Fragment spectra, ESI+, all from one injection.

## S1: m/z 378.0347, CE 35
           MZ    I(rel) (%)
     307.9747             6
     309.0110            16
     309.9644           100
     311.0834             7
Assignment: Reads as inorganic or metal-containing ion. Confidence 0.65. Retention time: 18.0 min.

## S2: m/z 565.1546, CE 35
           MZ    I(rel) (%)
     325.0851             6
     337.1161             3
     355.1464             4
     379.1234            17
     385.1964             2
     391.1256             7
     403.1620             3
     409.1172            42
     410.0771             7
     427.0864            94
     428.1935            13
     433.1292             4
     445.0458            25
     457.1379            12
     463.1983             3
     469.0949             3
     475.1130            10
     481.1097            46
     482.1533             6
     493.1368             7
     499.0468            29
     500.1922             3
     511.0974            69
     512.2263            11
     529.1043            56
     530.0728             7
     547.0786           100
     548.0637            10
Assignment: Tentative composition C26H29O14+. A better scan would help confirm this. Much of the strong signal is not assigned to this ion. Retention time: 18.3 min.

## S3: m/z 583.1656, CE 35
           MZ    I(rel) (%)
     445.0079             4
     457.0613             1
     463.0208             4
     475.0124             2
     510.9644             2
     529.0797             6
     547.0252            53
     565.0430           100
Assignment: Tentative composition C26H31O15+. This ion alone may not settle the call. Much of the strong signal is not assigned to this ion. Retention time: 18.3 min.

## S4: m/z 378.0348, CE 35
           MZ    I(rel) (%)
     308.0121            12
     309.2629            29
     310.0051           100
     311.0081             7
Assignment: Reads as inorganic or metal-containing ion. A better scan would help confirm this. Confidence 0.78. Retention time: 18.3 min.

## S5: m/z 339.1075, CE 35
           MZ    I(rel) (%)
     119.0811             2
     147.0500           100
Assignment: Reads as siloxane background ion. A better scan would help confirm this. Confidence 0.93. Retention time: 18.4 min.

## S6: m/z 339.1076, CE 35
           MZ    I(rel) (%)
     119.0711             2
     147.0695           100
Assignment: Reads as siloxane background ion. A better scan would help confirm this. Confidence 0.93. Retention time: 18.4 min.

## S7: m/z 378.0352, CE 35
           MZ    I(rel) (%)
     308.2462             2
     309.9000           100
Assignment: Reads as inorganic or metal-containing ion. A better scan would help confirm this. Confidence 0.78. Retention time: 18.5 min.

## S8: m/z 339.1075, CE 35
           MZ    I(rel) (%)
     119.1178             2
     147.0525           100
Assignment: Reads as siloxane background ion. A better scan would help confirm this. Confidence 0.93. Retention time: 18.5 min.

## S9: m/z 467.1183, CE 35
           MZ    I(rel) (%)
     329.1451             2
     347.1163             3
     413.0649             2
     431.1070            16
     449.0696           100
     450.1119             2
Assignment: Tentative composition C21H23O12+. This ion alone may not settle the call. Much of the strong signal is not assigned to this ion. Retention time: 18.5 min.

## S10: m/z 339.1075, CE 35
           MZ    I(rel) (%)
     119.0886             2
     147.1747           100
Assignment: Reads as siloxane background ion. A better scan would help confirm this. Confidence 0.93. Retention time: 18.5 min.

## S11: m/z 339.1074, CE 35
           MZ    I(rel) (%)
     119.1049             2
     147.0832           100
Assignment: Reads as siloxane background ion. A better scan would help confirm this. Confidence 0.93. Retention time: 18.5 min.

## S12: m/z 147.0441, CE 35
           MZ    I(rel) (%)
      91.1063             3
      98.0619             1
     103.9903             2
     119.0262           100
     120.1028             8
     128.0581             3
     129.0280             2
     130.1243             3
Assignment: Tentative composition C9H7O2+. A better scan would help confirm this. Much of the strong signal is not assigned to this ion. Retention time: 18.5 min.

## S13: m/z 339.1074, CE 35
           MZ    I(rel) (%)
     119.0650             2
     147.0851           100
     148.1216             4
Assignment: Reads as siloxane background ion. A better scan would help confirm this. Confidence 0.93. Retention time: 18.5 min.

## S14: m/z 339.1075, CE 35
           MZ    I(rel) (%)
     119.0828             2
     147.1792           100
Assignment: Reads as siloxane background ion. A better scan would help confirm this. Confidence 0.93. Retention time: 18.6 min.

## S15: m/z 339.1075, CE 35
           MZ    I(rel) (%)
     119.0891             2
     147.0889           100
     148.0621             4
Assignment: Reads as siloxane background ion. A better scan would help confirm this. Confidence 0.93. Retention time: 18.6 min.

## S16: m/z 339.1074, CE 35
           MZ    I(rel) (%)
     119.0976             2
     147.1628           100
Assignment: Reads as siloxane background ion. A better scan would help confirm this. Confidence 0.93. Retention time: 18.6 min.

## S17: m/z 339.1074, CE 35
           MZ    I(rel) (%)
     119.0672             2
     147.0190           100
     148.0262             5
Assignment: Reads as siloxane background ion. A better scan would help confirm this. Confidence 0.93. Retention time: 18.6 min.

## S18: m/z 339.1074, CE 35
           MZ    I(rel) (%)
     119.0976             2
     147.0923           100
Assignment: Reads as siloxane background ion. A better scan would help confirm this. Confidence 0.93. Retention time: 18.6 min.

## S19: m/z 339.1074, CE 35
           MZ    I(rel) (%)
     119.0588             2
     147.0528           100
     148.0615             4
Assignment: Reads as siloxane background ion. A better scan would help confirm this. Confidence 0.93. Retention time: 18.6 min.

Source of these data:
Listed for the study as a whole: Jatropha curcas, blank sample
Acquired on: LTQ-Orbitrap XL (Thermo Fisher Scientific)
Sample: tissue: fruit; isolate: KDRI2022_SE15_JC0002; organism: Jatropha curcas; dev stage: stage 2
Project: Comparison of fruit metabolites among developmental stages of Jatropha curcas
